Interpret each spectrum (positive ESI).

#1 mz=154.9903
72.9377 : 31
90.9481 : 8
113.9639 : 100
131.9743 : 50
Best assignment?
Reads as inorganic or metal-containing ion. (p = 0.80). tR 0.3 min.

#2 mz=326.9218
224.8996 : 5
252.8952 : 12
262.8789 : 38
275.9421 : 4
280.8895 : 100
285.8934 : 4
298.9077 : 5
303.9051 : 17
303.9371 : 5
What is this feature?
Reads as inorganic or metal-containing ion. (p = 0.80). tR 0.8 min.

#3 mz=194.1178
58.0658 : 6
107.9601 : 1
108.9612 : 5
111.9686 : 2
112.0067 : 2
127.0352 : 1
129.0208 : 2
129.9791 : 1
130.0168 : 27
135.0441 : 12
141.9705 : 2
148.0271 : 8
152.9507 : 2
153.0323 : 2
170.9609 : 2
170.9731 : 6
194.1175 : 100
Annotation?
Ion formula probably C11H16NO2+. tR 0.7 min.

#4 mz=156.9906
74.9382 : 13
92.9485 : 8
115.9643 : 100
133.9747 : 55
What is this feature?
Reads as inorganic or metal-containing ion. (p = 0.80). tR 0.3 min.

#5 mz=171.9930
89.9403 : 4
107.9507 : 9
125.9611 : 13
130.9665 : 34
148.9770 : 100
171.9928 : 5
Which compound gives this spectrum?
Reads as inorganic or metal-containing ion. (p = 0.80). tR 0.1 min.

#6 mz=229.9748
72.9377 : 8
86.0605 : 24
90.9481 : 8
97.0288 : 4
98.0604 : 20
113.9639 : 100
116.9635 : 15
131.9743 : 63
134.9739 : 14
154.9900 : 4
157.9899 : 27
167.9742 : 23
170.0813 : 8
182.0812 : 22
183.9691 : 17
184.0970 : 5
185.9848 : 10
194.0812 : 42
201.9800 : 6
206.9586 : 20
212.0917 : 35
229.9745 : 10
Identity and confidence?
Reads as inorganic or metal-containing ion. (p = 0.80). tR 1.1 min.

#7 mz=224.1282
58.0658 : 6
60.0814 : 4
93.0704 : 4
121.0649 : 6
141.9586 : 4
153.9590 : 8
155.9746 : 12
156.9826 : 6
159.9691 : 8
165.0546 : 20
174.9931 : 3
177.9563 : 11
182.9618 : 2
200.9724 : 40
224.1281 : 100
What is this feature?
Ion formula probably C12H18NO3+. tR 0.4 min.

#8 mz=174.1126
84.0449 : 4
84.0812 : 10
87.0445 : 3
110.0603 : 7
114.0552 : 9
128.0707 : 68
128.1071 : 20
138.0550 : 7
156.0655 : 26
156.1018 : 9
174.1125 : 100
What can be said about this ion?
Likely formula C8H15NO3 ([M+H]+, ion C8H16NO3+). Class: Carboxylic acids and derivatives. (p = 0.89). tR 1.0 min.
Peak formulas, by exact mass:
  84.0449 = C4H6NO+ loss of C4H10O2
  84.0812 = C5H10N+ loss of C3H6O3
  87.0445 = C4H7O2+ loss of C4H9NO
  110.0603 = C6H8NO+ loss of C2H8O2
  114.0552 = C5H8NO2+ loss of C3H8O
  128.0707 = C6H10NO2+ loss of C2H6O
  128.1071 = C7H14NO+ loss of CH2O2
  156.1018 = C8H14NO2+ loss of H2O
  174.1125 = C8H16NO3+ (precursor)

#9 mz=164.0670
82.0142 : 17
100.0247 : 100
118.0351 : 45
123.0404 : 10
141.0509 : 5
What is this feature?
Reads as magnesium adduct ion (MgC6H10N3O+). (p = 0.56). tR 0.7 min.

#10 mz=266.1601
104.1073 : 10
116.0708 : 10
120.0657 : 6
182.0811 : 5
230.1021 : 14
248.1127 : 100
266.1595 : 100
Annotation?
Ion formula probably C11H24NO6+. This spectrum alone may not be enough to confirm it. tR 0.9 min.

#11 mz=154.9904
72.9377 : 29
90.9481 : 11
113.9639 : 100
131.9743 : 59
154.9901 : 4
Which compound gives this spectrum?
Reads as inorganic or metal-containing ion. (p = 0.80). tR 1.0 min.

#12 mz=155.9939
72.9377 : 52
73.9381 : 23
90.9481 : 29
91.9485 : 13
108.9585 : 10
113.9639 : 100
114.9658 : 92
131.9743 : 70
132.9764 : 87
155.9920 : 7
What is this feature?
Reads as inorganic or metal-containing ion. (p = 0.80). tR 0.2 min.

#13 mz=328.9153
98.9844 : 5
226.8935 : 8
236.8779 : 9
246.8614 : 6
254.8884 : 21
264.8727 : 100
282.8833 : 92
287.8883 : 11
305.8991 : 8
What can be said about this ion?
Reads as inorganic or metal-containing ion. (p = 0.80). tR 0.2 min.

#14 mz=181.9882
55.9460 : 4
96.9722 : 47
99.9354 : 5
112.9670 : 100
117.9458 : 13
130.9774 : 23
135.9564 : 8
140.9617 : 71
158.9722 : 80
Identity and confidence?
Reads as inorganic or metal-containing ion. (p = 0.80). tR 0.8 min.

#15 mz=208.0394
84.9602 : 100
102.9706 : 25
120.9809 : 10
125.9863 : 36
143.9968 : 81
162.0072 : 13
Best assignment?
Reads as calcium adduct ion (CaC7H10N3O2+). (p = 0.80). tR 0.8 min.

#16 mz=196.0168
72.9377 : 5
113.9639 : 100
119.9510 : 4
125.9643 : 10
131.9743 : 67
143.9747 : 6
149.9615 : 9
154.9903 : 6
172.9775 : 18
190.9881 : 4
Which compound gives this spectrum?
Reads as inorganic or metal-containing ion. (p = 0.80). tR 0.2 min.

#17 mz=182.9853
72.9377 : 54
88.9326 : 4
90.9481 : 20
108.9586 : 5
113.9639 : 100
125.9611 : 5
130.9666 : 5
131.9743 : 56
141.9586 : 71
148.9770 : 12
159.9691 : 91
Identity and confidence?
Reads as inorganic or metal-containing ion. (p = 0.80). tR 0.5 min.

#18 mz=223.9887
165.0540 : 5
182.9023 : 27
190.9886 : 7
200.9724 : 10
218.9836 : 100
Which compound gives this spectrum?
Reads as inorganic or metal-containing ion. (p = 0.80). tR 0.8 min.

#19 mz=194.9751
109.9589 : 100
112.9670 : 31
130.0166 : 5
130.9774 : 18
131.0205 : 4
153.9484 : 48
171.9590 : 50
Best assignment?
Reads as inorganic or metal-containing ion. (p = 0.80). tR 0.8 min.

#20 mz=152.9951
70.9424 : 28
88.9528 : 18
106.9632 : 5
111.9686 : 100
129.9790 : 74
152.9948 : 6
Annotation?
Reads as inorganic or metal-containing ion. (p = 0.80). tR 0.1 min.

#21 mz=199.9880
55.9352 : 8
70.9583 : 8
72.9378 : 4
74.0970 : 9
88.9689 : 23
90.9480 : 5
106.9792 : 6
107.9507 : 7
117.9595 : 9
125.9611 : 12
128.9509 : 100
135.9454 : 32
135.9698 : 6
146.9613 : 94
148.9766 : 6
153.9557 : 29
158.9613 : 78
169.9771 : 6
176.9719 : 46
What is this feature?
Reads as inorganic or metal-containing ion. (p = 0.80). tR 0.1 min.

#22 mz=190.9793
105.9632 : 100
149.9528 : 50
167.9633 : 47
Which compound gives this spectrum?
Reads as inorganic or metal-containing ion. (p = 0.80). tR 0.8 min.

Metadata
Species: Solanum
Instrument: Q Exactive Plus
Preparation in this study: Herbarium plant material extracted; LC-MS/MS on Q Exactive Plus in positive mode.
Method: positive mode, Q Exactive Plus
Material: herbarium plant specimen
Data set: RFA Herbarium Solanum samples 2018
Tags: Solanum, Herbarium
Accession: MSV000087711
